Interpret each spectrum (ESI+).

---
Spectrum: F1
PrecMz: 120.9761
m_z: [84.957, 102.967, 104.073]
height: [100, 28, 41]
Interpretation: Likely inorganic or metal-containing ion. This scan alone may not settle the call. Confidence 0.73. Retention 174 s.

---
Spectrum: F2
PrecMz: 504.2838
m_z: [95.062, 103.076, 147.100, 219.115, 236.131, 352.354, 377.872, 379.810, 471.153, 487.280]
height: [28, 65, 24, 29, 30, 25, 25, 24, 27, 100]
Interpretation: Small ions: 95.062 C5H7N2+. No confident formula. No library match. Retention 180 s.

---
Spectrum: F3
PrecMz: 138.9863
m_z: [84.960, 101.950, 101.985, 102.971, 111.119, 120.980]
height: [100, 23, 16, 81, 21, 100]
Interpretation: Likely inorganic or metal-containing ion. This scan alone may not settle the call. Confidence 0.75. Retention 181 s.

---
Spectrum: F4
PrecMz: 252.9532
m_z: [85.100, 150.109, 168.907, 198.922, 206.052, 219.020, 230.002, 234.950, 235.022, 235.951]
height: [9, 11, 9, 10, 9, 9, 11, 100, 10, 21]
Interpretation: Likely inorganic or metal-containing ion. This scan alone may not settle the call. Confidence 0.77. Retention 181 s.

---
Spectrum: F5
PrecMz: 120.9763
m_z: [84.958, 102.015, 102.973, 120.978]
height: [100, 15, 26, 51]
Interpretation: Likely inorganic or metal-containing ion. This scan alone may not settle the call. Confidence 0.78. Retention 184 s.

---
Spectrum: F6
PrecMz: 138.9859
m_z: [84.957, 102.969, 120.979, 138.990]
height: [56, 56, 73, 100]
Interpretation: Likely inorganic or metal-containing ion. This scan alone may not settle the call. Confidence 0.66. Retention 240 s.

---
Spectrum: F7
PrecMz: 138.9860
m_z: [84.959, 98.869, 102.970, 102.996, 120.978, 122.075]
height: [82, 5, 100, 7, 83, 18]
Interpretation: Likely inorganic or metal-containing ion. This scan alone may not settle the call. Confidence 0.76. Retention 243 s.

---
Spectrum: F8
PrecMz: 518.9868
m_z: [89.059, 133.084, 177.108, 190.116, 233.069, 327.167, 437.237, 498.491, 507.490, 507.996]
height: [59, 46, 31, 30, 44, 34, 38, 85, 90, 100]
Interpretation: Small ions: 89.059 C4H9O2+. No confident formula. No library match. Retention 246 s.

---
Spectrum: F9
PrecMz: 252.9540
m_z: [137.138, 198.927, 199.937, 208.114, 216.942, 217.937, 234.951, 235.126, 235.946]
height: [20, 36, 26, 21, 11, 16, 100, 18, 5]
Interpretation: Likely inorganic or metal-containing ion. Confidence 0.80. Retention 249 s.

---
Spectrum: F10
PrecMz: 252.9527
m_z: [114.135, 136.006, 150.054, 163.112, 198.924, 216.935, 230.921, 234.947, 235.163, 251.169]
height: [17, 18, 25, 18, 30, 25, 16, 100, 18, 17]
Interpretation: Likely inorganic or metal-containing ion. This scan alone may not settle the call. Confidence 0.78. Retention 252 s.

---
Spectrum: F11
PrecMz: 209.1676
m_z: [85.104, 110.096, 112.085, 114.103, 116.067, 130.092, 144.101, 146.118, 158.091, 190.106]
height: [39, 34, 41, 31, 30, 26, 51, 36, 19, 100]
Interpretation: No confident formula. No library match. Retention 276 s.

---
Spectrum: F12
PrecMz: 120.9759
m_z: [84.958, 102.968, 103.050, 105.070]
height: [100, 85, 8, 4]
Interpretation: Likely inorganic or metal-containing ion. This scan alone may not settle the call. Confidence 0.76. Retention 284 s.

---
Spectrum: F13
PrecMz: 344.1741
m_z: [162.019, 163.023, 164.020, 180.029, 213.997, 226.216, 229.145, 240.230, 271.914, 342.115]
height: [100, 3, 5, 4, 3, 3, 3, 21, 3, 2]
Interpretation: Ranked ion formulas (unconfirmed): C16H26NO7+, score 0.10. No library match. Retention 293 s.

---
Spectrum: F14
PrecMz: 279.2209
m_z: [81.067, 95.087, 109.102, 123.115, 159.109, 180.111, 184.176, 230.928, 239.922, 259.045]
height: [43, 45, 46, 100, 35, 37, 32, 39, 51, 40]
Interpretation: No confident formula. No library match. Retention 355 s.

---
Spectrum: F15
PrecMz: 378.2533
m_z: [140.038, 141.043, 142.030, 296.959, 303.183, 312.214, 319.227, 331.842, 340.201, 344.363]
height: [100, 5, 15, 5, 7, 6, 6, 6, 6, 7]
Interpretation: Ranked ion formulas (unconfirmed): C24H32N3O+, score 0.24. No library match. Retention 381 s.

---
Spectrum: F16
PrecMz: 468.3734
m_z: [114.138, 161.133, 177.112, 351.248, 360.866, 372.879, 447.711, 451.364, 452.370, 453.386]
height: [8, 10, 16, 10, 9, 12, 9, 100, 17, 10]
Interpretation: No confident formula. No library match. Retention 399 s.

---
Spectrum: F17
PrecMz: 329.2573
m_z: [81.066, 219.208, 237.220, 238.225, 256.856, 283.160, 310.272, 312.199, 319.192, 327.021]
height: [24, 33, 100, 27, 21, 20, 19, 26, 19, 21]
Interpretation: No confident formula. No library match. Retention 404 s.

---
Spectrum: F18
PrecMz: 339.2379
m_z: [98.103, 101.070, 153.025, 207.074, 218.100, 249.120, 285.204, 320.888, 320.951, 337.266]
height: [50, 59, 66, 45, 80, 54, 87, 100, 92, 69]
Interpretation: Mass differences fit 3 H2O to 285.204. Small ions: 101.070 C4H9N2O+. No confident formula. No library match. Retention 407 s.

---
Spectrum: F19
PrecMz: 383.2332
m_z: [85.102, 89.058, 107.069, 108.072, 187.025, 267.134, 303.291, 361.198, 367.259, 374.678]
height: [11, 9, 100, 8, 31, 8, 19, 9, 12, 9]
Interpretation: Small ions: 107.069 C4H11O3+, 89.058 C4H9O2+, 85.102 C6H13+. Ranked ion formulas (unconfirmed): C23H31N2O3+, score 0.11. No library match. Retention 410 s.

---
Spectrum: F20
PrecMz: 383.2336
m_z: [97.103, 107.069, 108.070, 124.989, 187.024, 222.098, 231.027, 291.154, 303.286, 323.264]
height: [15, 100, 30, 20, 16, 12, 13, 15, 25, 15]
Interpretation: Small ions: 107.069 C4H11O3+, 97.103 C7H13+. No confident formula. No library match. Retention 410 s.

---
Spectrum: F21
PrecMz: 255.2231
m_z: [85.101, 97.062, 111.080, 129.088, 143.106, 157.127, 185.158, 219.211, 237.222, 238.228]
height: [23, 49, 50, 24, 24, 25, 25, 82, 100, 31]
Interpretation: No confident formula. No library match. Retention 427 s.

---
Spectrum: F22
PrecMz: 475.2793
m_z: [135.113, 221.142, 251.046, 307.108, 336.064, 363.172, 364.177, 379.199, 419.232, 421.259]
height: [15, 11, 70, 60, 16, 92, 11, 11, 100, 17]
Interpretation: Ranked ion formulas (unconfirmed): C26H39N2O6+, score 0.08. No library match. Retention 444 s.

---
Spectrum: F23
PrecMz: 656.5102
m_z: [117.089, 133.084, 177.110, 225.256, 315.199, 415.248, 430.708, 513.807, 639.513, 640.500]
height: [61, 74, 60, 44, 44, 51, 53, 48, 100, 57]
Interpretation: No confident formula. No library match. Retention 471 s.

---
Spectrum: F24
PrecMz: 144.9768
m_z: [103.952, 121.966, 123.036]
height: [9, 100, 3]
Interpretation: Likely inorganic or metal-containing ion. Confidence 0.80. Retention 543 s.

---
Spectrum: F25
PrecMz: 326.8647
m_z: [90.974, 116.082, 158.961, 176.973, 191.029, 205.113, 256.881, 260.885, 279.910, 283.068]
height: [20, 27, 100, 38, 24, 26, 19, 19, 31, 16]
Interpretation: Likely inorganic or metal-containing ion. This scan alone may not settle the call. Confidence 0.52. Retention 586 s.

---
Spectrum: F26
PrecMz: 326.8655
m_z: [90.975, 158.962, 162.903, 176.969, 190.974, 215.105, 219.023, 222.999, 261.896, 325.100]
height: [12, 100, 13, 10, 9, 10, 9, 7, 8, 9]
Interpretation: Likely inorganic or metal-containing ion. This scan alone may not settle the call. Confidence 0.67. Retention 588 s.

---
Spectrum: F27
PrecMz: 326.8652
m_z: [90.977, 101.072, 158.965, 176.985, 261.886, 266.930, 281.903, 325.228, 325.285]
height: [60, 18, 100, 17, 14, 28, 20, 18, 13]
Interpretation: Likely inorganic or metal-containing ion. This scan alone may not settle the call. Confidence 0.74. Retention 591 s.

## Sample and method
Sample origin: Homo sapiens
Mass spectrometer: maXis
Preparation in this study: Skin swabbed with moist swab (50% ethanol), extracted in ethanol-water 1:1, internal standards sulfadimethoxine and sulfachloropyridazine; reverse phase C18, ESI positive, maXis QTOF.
Method: C18 reverse phase, ESI positive, maXis
Extract: ethanol-water 1:1
Material: facial skin swab
Clinical group: healthy
Title: Shiseido skin samples
Tags: skin, beauty products
